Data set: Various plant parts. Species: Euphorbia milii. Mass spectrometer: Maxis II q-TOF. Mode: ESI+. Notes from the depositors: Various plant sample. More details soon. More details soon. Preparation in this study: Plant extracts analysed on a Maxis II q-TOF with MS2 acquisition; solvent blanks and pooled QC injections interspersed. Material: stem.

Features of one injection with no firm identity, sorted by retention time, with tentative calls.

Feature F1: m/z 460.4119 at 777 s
[95.0874,8]  [107.0869,6] [C8H11+]  [109.1010,11] [C8H13+]  [119.0881,6]  [121.0991,6] [C9H13+]  [123.1156,9] [C9H15+]  [135.1149,16] [C10H15+]  [137.1327,6] [C10H17+]  [149.1317,18] [C11H17+]  [159.1136,7]  [161.1314,13] [C12H17+]  [163.1501,10]  [175.1458,8] [C13H19+]  [177.0536,6]  [177.1626,9] [C13H21+]  [187.1467,6] [C14H19+]  [189.1632,16] [C14H21+]  [191.1767,26]  [192.1814,5]  [201.1608,10]  [203.1784,20] [C15H23+]  [205.1939,14] [C15H25+]  [215.1754,8]  [217.1929,17] [C16H25+]  [219.1712,9]  [231.2085,7] [C17H27+]  [233.1876,5] [C16H25O+]  [285.2578,5] [C21H33+]  [383.3305,18] [C27H43O+ (C3H11NO lost)]  [385.3435,15] [C27H45O+ (C3H9NO lost)]  [407.3650,58] [C30H47+ (2 H2O + NH3 lost)]  [408.3693,23]  [423.3617,14]  [424.3656,8]  [425.3758,100] [C30H49O+ (H2O + NH3 lost)]  [426.3781,25]
ID: Likely formula C30H50O2 ([M+NH4]+, ion C30H54NO2+). This scan alone may not settle the call. Estimated probability 0.73.

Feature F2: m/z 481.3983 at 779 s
[113.1323,5] [C8H17+]  [167.1056,2]  [176.1056,5] [C11H14NO+]  [194.1165,9] [C11H16NO2+]  [212.1274,4] [C11H18NO3+]  [222.1114,100] [C12H16NO3+]  [223.1144,14]  [240.1220,69] [C12H18NO4+]  [241.1247,9]  [334.2359,23]  [335.2401,6]  [352.2465,18] [C20H34NO4+]  [353.2502,4]  [464.3727,19] [C28H50NO4+ (NH3 lost)]  [465.3744,6]
ID: Likely formula C28H49NO4 ([M+NH4]+, ion C28H53N2O4+). Estimated probability 0.86.

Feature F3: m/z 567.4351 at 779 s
[202.1212,6] [C13H16NO+]  [220.1310,5] [C13H18NO2+]  [230.1162,3]  [248.1272,45] [C14H18NO3+]  [249.1300,8]  [266.1379,100] [C14H20NO4+]  [267.1410,18]  [378.2629,17] [C22H36NO4+]  [379.2664,4]
ID: Likely formula C32H55NO6 ([M+NH4]+, ion C32H59N2O6+). Estimated probability 0.75.

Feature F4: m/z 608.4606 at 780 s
[71.0875,6]  [85.1017,7] [C6H13+]  [89.0620,7]  [95.0866,4] [C7H11+]  [117.0882,4]  [125.0313,6]  [144.1093,8]  [144.1370,4] [C8H18NO+]  [168.0364,16]  [191.1775,6] [C14H23+]  [217.1125,5]  [220.1308,4]  [235.1313,7] [C14H19O3+]  [245.1177,5] [C15H17O3+]  [248.1249,23]  [258.1497,6] [C16H20NO2+]  [266.1404,36] [C14H20NO4+]  [276.1590,21] [C16H22NO3+]  [277.1614,7]  [304.1538,7] [C17H22NO4+]  [305.1719,5]  [322.1624,14] [C17H24NO5+]  [336.1831,6] [C18H26NO5+]  [364.1783,11]  [378.2580,11] [C17H36N3O6+]  [409.3852,7] [C30H49+]  [434.2872,19] [C25H40NO5+]  [435.2985,8]  [435.3274,10]  [463.3486,17] [C27H47N2O4+]  [464.3520,5]  [476.3181,4]  [486.3552,7] [C25H48N3O6+]  [487.3745,4]  [526.2881,4]  [606.4358,100]
ID: Tentative composition C34H62N3O6+. Another ion of the same compound would help confirm this. Estimated probability 0.71.

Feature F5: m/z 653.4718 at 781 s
[246.1486,6] [C15H20NO2+]  [247.1340,3]  [265.1422,2]  [274.1417,11] [C16H20NO3+]  [292.1534,100] [C16H22NO4+]  [293.1558,21]  [310.1634,47] [C16H24NO5+]  [311.1670,9]  [352.1740,34] [C18H26NO6+]  [353.1777,7]  [404.2803,3]  [422.2880,5] [C24H40NO5+]  [464.2980,9] [C26H42NO6+]  [465.3060,3]  [576.4265,2]  [653.4650,2] [precursor]
ID: Likely formula C36H61NO8 ([M+NH4]+, ion C36H65N2O8+). Estimated probability 0.72.

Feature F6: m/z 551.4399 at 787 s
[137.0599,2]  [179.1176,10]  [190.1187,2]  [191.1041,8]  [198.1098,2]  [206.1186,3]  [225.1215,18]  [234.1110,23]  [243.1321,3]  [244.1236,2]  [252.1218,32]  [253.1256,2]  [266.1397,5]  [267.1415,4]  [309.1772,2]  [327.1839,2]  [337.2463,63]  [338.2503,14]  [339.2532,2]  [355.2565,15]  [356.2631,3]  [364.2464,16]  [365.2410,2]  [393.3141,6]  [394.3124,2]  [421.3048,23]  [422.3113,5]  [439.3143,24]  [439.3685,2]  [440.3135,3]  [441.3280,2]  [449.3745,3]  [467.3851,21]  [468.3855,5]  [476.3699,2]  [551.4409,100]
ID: Formula candidates: C32H59N2O5+ 0.36.

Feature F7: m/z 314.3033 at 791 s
[81.0688,6] [C6H9+]  [83.0882,12]  [93.0725,8]  [95.0862,13] [C7H11+]  [97.0727,9]  [97.1017,28] [C7H13+]  [107.0854,5] [C8H11+]  [109.1011,11] [C8H13+]  [110.1036,5]  [111.0814,14] [C7H11O+]  [111.1160,12] [C8H15+]  [112.1196,6]  [121.1007,17] [C9H13+]  [123.1216,5]  [124.1192,5]  [135.1154,21] [C10H15+]  [137.1368,7]  [139.1114,13] [C9H15O+]  [143.1087,6]  [149.1322,32] [C11H17+]  [151.0136,5]  [151.1449,5]  [163.1494,13] [C12H19+]  [165.1647,15] [C12H21+]  [167.1442,8] [C11H19O+]  [171.1346,5]  [177.1618,19]  [181.1814,6]  [191.1759,11]  [205.1953,6]  [212.9985,5]  [247.2424,100] [C18H31+ (CH9NO2 lost)]  [248.2420,9]  [265.2523,84] [C18H33O+ (CH7NO lost)]  [266.2569,15]  [297.2791,42] [C19H37O2+ (NH3 lost)]
ID: Likely the lipid FA 18:1 methyl ester (C19H36O2, [M+NH4]+). Estimated probability 0.70.

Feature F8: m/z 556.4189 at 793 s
[71.0885,2]  [209.1161,5] [C12H17O3+]  [219.1040,2]  [237.1115,100] [C13H17O4+]  [238.1139,19]  [255.1225,66] [C13H19O5+]  [256.1247,10]  [297.1365,2]  [367.2478,47] [C21H35O5+]  [368.2505,9]  [479.3727,7] [C29H51O5+ (C2H7NO2 lost)]  [539.3929,2]
ID: Likely formula C31H54O7 ([M+NH4]+, ion C31H58NO7+). Estimated probability 0.76.

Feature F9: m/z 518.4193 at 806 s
[95.0873,10] [C7H11+]  [109.1012,12] [C8H13+]  [121.1015,6] [C9H13+]  [123.1174,5] [C9H15+]  [135.1149,6] [C10H15+]  [137.1318,7] [C10H17+]  [147.1178,5] [C11H15+]  [149.1331,9] [C11H17+]  [161.1310,7] [C12H17+]  [163.1485,8] [C12H19+]  [175.1467,8] [C13H19+]  [177.1613,8]  [187.1466,13] [C14H19+]  [189.1644,5] [C14H21+]  [191.1773,7] [C14H23+]  [201.1624,7] [C15H21+]  [203.1768,8] [C15H23+]  [205.1941,5] [C15H25+]  [215.1790,7] [C16H23+]  [219.2091,4]  [227.1794,5] [C17H23+]  [229.1957,5] [C17H25+]  [269.2199,4]  [299.2694,4]  [325.2875,8] [C24H37+]  [407.3654,68] [C30H47+]  [408.3692,19]  [409.3738,4]  [423.3611,4]  [441.3723,7] [C30H49O2+ (C2H7NO2 lost)]  [467.3872,45]  [468.3897,21]  [469.3914,4]  [483.3827,100] [C32H51O3+ (H2O + NH3 lost)]  [484.3835,34]  [485.3900,7]
ID: Tentative composition C32H56NO4+. Estimated probability 0.89.

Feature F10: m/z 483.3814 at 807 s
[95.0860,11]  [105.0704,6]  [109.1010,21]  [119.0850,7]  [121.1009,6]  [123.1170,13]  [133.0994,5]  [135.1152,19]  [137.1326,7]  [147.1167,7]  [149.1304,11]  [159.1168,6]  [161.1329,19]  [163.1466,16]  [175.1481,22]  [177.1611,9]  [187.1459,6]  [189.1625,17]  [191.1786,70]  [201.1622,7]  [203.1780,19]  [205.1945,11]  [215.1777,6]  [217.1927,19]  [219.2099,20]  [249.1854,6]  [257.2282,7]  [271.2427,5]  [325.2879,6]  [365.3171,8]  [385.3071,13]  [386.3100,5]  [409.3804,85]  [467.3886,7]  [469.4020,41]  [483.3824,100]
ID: Mass differences fit C2H2O3 to 409.3804. Low-mass fragments fit 95.0860 C7H11+.

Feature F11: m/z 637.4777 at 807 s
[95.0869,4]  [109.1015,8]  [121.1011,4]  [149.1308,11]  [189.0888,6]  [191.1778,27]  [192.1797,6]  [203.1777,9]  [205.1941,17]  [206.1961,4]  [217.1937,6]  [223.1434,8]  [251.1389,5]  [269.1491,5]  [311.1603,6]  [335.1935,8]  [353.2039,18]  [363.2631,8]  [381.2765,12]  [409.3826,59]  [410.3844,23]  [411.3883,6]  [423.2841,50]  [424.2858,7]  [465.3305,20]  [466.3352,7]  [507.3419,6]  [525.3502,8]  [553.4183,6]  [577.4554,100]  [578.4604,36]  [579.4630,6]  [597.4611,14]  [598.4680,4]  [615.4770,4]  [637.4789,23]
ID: Mass differences fit C2H4O2 to 577.4554. Low-mass fragments fit 109.1015 C8H13+.

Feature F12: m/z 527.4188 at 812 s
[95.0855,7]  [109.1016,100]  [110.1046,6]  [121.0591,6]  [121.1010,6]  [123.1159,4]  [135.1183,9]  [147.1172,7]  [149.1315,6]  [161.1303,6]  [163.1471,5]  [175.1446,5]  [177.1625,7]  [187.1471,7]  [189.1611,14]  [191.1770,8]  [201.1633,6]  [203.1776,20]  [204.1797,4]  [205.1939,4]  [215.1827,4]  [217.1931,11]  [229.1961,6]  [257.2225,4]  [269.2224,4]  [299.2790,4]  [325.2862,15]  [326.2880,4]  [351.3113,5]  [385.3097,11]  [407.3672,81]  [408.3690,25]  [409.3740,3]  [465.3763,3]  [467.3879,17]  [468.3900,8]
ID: Low-mass fragments fit 135.1183 C10H15+, 109.1016 C8H13+. Formula candidates: C33H55N2O3+ 0.18.

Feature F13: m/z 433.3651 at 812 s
[79.0567,3]  [81.0728,7]  [93.0724,7]  [95.0868,12] [C7H11+]  [97.0656,3]  [97.1027,6] [C7H13+]  [99.0428,2]  [107.0503,49] [C7H7O+]  [108.0511,2]  [109.1040,6]  [121.1006,35] [C9H13+]  [122.1038,3]  [123.1185,3]  [125.0591,7] [C7H9O2+]  [125.1368,2]  [131.0876,6]  [137.1299,3]  [139.1138,7]  [140.0729,2]  [147.0407,10]  [147.1171,4]  [149.0951,100] [C10H13O+]  [150.0984,16]  [165.0519,10]  [165.0893,2]  [166.0569,5]  [167.1061,58] [C10H15O2+]  [168.1066,12]  [169.1132,3]  [249.2681,4]  [375.3226,2]  [415.3152,2]  [415.3563,22] [C28H47O2+ (H2O lost)]  [416.3619,7]  [431.3457,11]  [433.3712,5] [precursor]
ID: Tentative composition C28H49O3+. Estimated probability 0.63.

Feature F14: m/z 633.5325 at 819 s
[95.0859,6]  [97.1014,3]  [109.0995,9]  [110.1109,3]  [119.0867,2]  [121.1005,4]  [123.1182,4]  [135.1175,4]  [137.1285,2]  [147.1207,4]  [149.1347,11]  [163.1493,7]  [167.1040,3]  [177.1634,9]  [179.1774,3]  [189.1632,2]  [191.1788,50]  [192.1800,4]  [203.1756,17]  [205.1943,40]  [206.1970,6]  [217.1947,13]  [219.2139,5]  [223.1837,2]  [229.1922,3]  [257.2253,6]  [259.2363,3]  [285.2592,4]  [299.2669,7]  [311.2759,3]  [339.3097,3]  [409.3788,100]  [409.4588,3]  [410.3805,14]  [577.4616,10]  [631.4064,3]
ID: Low-mass fragments fit 163.1493 C12H19+, 95.0859 C7H11+.

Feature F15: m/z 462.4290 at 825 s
[81.0721,62]  [95.0870,59] [C7H11+]  [107.0848,19] [C8H11+]  [109.1009,48] [C8H13+]  [121.1016,32] [C9H13+]  [123.1165,50] [C9H15+]  [127.1103,39] [C8H15O+]  [133.0985,18]  [135.1156,59] [C10H15+]  [137.1316,46] [C10H17+]  [147.1165,18] [C11H15+]  [149.1335,78] [C11H17+]  [151.1456,16]  [153.1255,27] [C10H17O+]  [161.1305,21] [C12H17+]  [163.1473,64] [C12H19+]  [175.1474,17] [C13H19+]  [177.1622,49] [C13H21+]  [179.1771,17] [C13H23+]  [189.1653,23] [C14H21+]  [191.1793,40] [C14H23+]  [195.1733,17] [C13H23O+]  [203.1771,28] [C15H23+]  [205.1915,19]  [215.1788,15] [C16H23+]  [217.1946,31] [C16H25+]  [231.2089,24] [C17H27+]  [245.2277,15] [C18H29+]  [259.2397,23] [C19H31+]  [287.2682,20]  [303.2669,32] [C21H35O+]  [341.3174,18]  [409.3796,21] [C30H49+ (2 H2O + NH3 lost)]  [427.3919,100] [C30H51O+ (H2O + NH3 lost)]  [428.3935,40]  [462.4348,23] [precursor]
ID: Likely formula C30H52O2 ([M+NH4]+, ion C30H56NO2+). This scan alone may not settle the call. Estimated probability 0.85.

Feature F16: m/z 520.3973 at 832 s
[71.0876,1]  [113.1298,1]  [137.0639,1]  [151.0070,1]  [175.1084,1]  [189.1591,1]  [190.1243,1] [C12H16NO+]  [191.1062,2] [C12H15O2+]  [191.1878,1]  [209.1206,1]  [232.1289,1]  [233.1882,1]  [234.1496,1]  [250.1422,23] [C14H20NO3+]  [251.1456,4]  [255.2677,1]  [278.1388,12] [C15H20NO4+]  [279.1376,1] [C19H19O2+]  [296.1617,1]  [313.3082,1]  [408.2689,2] [C23H38NO5+]  [409.2830,1]  [441.3755,1]  [443.3817,1]  [481.2499,1]  [487.4544,1]  [505.4459,1]  [520.3986,100] [precursor]
ID: Tentative composition C31H54NO5+. This scan alone may not settle the call. Estimated probability 0.84.
